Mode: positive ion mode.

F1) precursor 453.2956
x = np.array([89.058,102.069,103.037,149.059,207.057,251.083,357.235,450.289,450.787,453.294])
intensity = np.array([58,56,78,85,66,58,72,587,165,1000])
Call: Tentative composition C27H42NaO4+. This ion alone may not settle the call. Elutes at 436 s.

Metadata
Organism: Homo sapiens
Mass spectrometer: maXis
Preparation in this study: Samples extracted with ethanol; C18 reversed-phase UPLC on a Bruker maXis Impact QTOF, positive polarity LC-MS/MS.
Material: feces
Method: C18 RP-UPLC maXis Impact positive mode
Clinical group: healthy late preterm infant
